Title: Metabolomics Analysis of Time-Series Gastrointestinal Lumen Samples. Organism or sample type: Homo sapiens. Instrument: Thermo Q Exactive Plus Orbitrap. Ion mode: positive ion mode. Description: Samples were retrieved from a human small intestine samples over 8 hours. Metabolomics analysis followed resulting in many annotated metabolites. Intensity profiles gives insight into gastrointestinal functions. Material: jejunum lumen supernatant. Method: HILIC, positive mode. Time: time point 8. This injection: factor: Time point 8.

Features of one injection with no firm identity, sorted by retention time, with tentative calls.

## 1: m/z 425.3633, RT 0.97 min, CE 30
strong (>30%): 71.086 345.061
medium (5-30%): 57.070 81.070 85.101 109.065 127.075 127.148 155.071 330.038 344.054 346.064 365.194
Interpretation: Ion formula C26H49O4+; adduct and structure open. The spectrum may be mixed.

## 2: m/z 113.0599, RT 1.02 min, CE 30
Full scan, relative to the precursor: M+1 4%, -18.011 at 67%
strong (>30%): 69.034 [C4H5O+ loss of C2H4O] 113.060 [C6H9O2+ precursor]
medium (5-30%): 70.065 96.081
weak (<5%): 55.966 61.024 67.055 [C5H7+ loss of CH2O2]
Interpretation: [M+H-H2O]+ of C6H10O3; best candidate, uncertain: (Hydroxyethyl)methacrylate, C=C(C)C(=O)OCCO. (p = 0.64).
Possible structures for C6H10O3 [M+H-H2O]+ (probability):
(Hydroxyethyl)methacrylate, C=C(C)C(=O)OCCO, p=0.64
other, p=0.36

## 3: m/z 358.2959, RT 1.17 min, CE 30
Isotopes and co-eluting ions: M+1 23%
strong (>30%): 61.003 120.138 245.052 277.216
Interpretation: Ion formula probably C20H40NO4+. Some main peaks are unassigned, so the spectrum may be mixed.

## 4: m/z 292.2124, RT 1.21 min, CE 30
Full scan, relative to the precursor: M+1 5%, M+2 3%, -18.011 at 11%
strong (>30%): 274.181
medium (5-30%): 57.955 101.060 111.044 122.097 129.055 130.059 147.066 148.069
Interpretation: Ion formula probably C14H30NO5+. Another ion of the same compound would help confirm this. Some main peaks are unassigned, so the spectrum may be mixed.

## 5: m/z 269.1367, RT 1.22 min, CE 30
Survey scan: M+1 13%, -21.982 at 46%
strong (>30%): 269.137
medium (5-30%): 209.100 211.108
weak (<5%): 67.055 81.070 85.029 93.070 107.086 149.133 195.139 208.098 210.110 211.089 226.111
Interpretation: Ion formula C12H22NaO5+; adduct and structure open. Another ion of the same compound would help confirm this.

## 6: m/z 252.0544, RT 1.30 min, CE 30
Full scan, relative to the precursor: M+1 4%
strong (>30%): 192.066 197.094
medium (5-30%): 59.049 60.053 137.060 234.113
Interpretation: By mass alone: 137.060 C8H9O2+, 59.049 C3H7O+. No confident formula. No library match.

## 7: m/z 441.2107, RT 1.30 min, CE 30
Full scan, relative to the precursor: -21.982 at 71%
strong (>30%): 441.211 [C20H34NaO9+ precursor]
medium (5-30%): 83.079 89.060 [C4H9O2+] 133.086 [C6H13O3+] 217.163 304.180
Interpretation: [M+Na]+ of C20H34O9, probably (AA-BD)2 linear, O=C(O)CCCCC(=O)OCCCCOC(=O)CCCCC(=O)OCCCCO. Another ion of the same compound would help confirm this. (p = 0.76)

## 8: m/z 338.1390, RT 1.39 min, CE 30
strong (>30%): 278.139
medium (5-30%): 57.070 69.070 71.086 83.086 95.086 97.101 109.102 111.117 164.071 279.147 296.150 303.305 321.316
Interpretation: By mass alone: 111.117 C8H15+, 109.102 C8H13+, 97.101 C7H13+, 95.086 C7H11+, 83.086 C6H11+, 71.086 C5H11+, 69.070 C5H9+, 57.070 C4H9+. Ranked ion formulas (unconfirmed): C20H20NO4+ (80% of fragment height). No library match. The spectrum may be mixed.

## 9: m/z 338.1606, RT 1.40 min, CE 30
strong (>30%): 278.139 [C15H20NO4+ loss of C2H4O2]
medium (5-30%): 57.070 [C4H9+] 69.070 [C5H9+] 81.070 [C6H9+] 83.086 [C6H11+] 95.086 [C7H11+] 97.101 [C7H13+] 135.117 [C10H15+] 164.071 [C9H10NO2+] 279.148 296.150 [C15H22NO5+ loss of C2H2O] 303.305 321.316 338.161 [C17H24NO6+ precursor]
Interpretation: Ion formula probably C17H24NO6+. (p = 0.79) The spectrum may be mixed.

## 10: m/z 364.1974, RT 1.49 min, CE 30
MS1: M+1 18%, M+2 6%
strong (>30%): 129.055 [C6H9O3+] 147.066 [C6H11O4+] 201.113 [C10H17O4+]
medium (5-30%): 55.055 [C4H7+] 101.060 [C5H9O2+] 111.045 [C6H7O2+] 183.102 [C10H15O3+] 197.019 329.160 [C16H25O7+ loss of H2O + NH3]
weak (<5%): 137.060 167.071 [C9H11O3+] 304.190
Interpretation: [M+NH4]+ of C16H26O8; best candidate, uncertain: 6-[4-(5-carboxypentanoyloxy)butoxy]-6-oxohexanoic acid, O=C(O)CCCCC(=O)OCCCCOC(=O)CCCCC(=O)O. Class: Carboxylic acids and derivatives. (p = 0.62).
Possible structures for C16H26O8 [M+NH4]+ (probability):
6-[4-(5-carboxypentanoyloxy)butoxy]-6-oxohexanoic acid, O=C(O)CCCCC(=O)OCCCCOC(=O)CCCCC(=O)O, p=0.62
6-[3-(5-carboxypentanoyloxy)butoxy]-6-oxohexanoic acid, CC(CCOC(=O)CCCCC(=O)O)OC(=O)CCCCC(=O)O, p=0.15
other, p=0.23

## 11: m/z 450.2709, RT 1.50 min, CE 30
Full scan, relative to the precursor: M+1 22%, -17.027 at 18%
strong (>30%): 125.096 [C8H13O+] 189.112 [C9H17O4+] 227.128 [C12H19O4+] 245.139 [C12H21O5+] 415.234 [C21H35O8+ loss of H2O + NH3]
medium (5-30%): 97.102 [C7H13+] 163.039 [C9H7O3+] 164.043 171.102 [C9H15O3+] 199.834 397.223 [C21H33O7+ loss of 2 H2O + NH3]
weak (<5%): 89.866 109.871
Interpretation: Ion formula probably C21H40NO9+.

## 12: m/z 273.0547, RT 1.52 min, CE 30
strong (>30%): 95.086 [C7H11+] 152.071 [C8H10NO2+] 227.180 232.028 [C8H10NO5S+ loss of C2H3N]
medium (5-30%): 81.070 [C6H9+] 105.070 [C8H9+] 107.085 [C8H11+] 119.086 [C9H11+] 133.102 [C10H13+] 145.101 147.117 171.117 191.106 255.174
Interpretation: [M+CH3CN+H]+ of C8H9NO5S; best candidate, uncertain: Paracetamol sulfate, CC(=O)Nc1ccc(OS(=O)(=O)O)cc1. Another ion of the same compound would help confirm this. (p = 0.51)

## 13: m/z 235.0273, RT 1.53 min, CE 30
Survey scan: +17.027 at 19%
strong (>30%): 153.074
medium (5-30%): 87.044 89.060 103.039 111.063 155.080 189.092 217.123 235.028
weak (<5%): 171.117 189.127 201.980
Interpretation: By mass alone: 103.039 C4H7O3+, 89.060 C4H9O2+, 87.044 C4H7O2+. No confident formula. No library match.

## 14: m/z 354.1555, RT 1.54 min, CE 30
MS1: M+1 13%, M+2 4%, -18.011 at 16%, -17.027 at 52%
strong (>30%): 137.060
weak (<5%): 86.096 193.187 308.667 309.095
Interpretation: By mass alone: 137.060 C8H9O2+. Ranked ion formulas (unconfirmed): C17H24NO7+ (50% of fragment height). The first would be C17H20O7 as [M+NH4]+. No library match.

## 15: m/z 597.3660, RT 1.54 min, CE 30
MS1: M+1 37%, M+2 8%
strong (>30%): 180.102 [C10H14NO2+]
medium (5-30%): 305.187 [C17H25N2O3+]
Interpretation: [M+H]+ of C33H48N4O6, probably Stercobilinogen, CCC1C(=O)NC(Cc2[nH]c(Cc3[nH]c(CC4NC(=O)C(C)C4CC)c(C)c3CCC(=O)O)c(CCC(=O)O)c2C)C1C. (p = 0.76).
Possible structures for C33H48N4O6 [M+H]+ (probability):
Stercobilinogen, CCC1C(=O)NC(Cc2[nH]c(Cc3[nH]c(CC4NC(=O)C(C)C4CC)c(C)c3CCC(=O)O)c(CCC(=O)O)c2C)C1C, p=0.76
other, p=0.24

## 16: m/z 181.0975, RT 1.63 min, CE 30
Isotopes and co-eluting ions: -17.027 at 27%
strong (>30%): 124.051 163.087 [C9H11N2O+ loss of H2O] 181.098 [C9H13N2O2+ precursor]
medium (5-30%): 121.076 [C7H9N2+ loss of C2H4O2] 122.084 [C7H10N2+•] 133.076 [C8H9N2+ loss of CH4O2] 135.092 [C8H11N2+ loss of CH2O2]
weak (<5%): 109.076 [C6H9N2+ loss of C3H4O2] 123.081 125.071 [C6H9N2O+ loss of C3H4O] 139.063 145.076 [C9H9N2+ loss of 2 H2O] 150.079 163.111
Interpretation: Ion formula C9H13N2O2+; adduct and structure open. (p = 0.99)

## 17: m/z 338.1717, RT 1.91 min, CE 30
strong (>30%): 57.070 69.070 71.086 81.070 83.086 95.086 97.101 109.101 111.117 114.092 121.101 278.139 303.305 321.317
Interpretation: By mass alone: 121.101 C9H13+, 114.092 C6H12NO+, 111.117 C8H15+, 109.101 C8H13+, 97.101 C7H13+, 95.086 C7H11+, 83.086 C6H11+, 81.070 C6H9+, 71.086 C5H11+, 69.070 C5H9+, 57.070 C4H9+. No confident formula. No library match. The spectrum may be mixed.

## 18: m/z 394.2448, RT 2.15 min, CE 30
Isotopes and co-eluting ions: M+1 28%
strong (>30%): 161.133 [C12H17+] 179.144 [C12H19O+] 197.154 [C12H21O2+]
medium (5-30%): 69.070 [C5H9+] 95.086 [C7H11+] 119.086 [C9H11+] 135.117 [C10H15+] 137.132 [C10H17+] 138.092 195.123 [C8H19O5+] 215.165 [C12H23O3+] 277.162
weak (<5%): 114.885 138.979
Interpretation: C18H36NO8+; most likely C18H32O8 as [M+NH4]+. No structure assigned. A better scan would help confirm this. (p = 0.92)

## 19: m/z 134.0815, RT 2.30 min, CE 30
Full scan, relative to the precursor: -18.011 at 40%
strong (>30%): 50.175 88.076 [C4H10NO+ loss of CH2O2] 92.508 93.807 106.086 [C4H12NO2+ loss of CO] 116.071 [C5H10NO2+ loss of H2O]
Interpretation: N,N-Bis(2-hydroxyethyl)formamide, O=CN(CCO)CCO or a close isomer (C5H11NO3, [M+H]+). Class: Carboxylic acids and derivatives. (p = 0.97).
Possible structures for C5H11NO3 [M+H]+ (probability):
N,N-Bis(2-hydroxyethyl)formamide, O=CN(CCO)CCO, p=0.29
other, p=0.71

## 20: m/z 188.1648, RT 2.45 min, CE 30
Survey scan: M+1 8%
strong (>30%): 129.091 [C7H13O2+ loss of C3H9N]
medium (5-30%): 188.165 [C10H22NO2+ precursor]
Interpretation: Ion formula C10H22NO2+; adduct and structure open. A better scan would help confirm this. (p = 0.96)

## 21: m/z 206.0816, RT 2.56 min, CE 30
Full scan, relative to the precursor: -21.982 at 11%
strong (>30%): 206.082 [C11H12NO3+ precursor]
medium (5-30%): 178.087 [C10H12NO2+ loss of CO] 196.996
weak (<5%): 188.072 [C11H10NO2+ loss of H2O]
Interpretation: C11H12NO3+; most likely C11H11NO3 as [M+H]+. No structure assigned. (p = 0.76)

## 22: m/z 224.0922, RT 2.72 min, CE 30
strong (>30%): 178.087 [C10H12NO2+ loss of CH2O2] 206.081 [C11H12NO3+ loss of H2O] 224.092 [C11H14NO4+ precursor]
medium (5-30%): 155.975 156.984 177.957 200.973
Interpretation: C11H14NO4+; most likely C11H13NO4 as [M+H]+. No structure assigned. (p = 0.73) The spectrum may be mixed.

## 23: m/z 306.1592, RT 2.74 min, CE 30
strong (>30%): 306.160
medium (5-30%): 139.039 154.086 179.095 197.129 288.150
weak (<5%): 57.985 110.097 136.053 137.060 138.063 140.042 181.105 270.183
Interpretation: By mass alone: 154.086 C8H12NO2+, 110.097 C7H12N+. No confident formula. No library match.

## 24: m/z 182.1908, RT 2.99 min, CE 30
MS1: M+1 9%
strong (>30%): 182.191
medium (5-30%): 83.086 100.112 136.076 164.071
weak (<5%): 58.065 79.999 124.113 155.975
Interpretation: Ion formula C12H24N+; adduct and structure open.

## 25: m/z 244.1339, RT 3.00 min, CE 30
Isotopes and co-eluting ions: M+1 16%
strong (>30%): 244.134 [C15H18NO2+ precursor]
medium (5-30%): 229.110 [C14H15NO2+•]
weak (<5%): 61.031 61.034 81.070 97.101 121.101 163.149 181.159 214.087 [C13H12NO2+ loss of C2H6] 226.180
Interpretation: C15H18NO2+; most likely C15H17NO2 as [M+H]+. No structure assigned. (p = 0.72).
Possible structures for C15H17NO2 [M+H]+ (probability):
4-methoxy-N-(4-methoxyphenyl)-N-methylaniline, COc1ccc(N(C)c2ccc(OC)cc2)cc1, p=0.17
5,8-dimethoxy-1,2,3,4-tetrahydroacridine, COc1ccc(OC)c2nc3c(cc12)CCCC3, p=0.05
other, p=0.78

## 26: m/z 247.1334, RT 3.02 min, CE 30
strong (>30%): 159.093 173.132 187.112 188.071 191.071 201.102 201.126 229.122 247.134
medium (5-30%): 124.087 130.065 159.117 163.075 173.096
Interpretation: Ion formula C15H19O3+; adduct and structure open.

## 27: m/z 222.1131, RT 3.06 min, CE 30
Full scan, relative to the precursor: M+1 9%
strong (>30%): 222.113 [C12H16NO3+ precursor]
medium (5-30%): 148.076 [C9H10NO+ loss of C3H6O2] 176.071 [C10H10NO2+ loss of C2H6O]
weak (<5%): 116.984 136.076 [C8H10NO+ loss of C4H6O2] 138.056 [C7H8NO2+ loss of C5H8O] 177.839 190.087 [C11H12NO2+ loss of CH4O] 204.066
Interpretation: Ion formula probably C12H16NO3+. (p = 0.76)

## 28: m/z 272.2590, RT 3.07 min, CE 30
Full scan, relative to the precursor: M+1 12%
strong (>30%): 272.259 [C16H34NO2+ precursor]
medium (5-30%): 58.065 [C3H8N+] 104.071 [C4H10NO2+]
weak (<5%): 57.070 [C4H9+] 71.086 [C5H11+] 79.891 201.050 201.068 267.944
Interpretation: Likely 2-(Dodecyldimethylammonio)acetate, CCCCCCCCCCCC[N+](C)(C)CC(=O)[O-] or a close isomer (C16H33NO2, [M+H]+). Class: Carboxylic acids and derivatives. (p = 0.81).
Possible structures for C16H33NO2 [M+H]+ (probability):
2-(Dodecyldimethylammonio)acetate, CCCCCCCCCCCC[N+](C)(C)CC(=O)[O-], p=0.81
other, p=0.19

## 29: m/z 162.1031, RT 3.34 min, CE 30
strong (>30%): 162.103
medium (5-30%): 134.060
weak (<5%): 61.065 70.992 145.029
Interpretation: Ion formula C9H12N3+; adduct and structure open. A better scan would help confirm this.
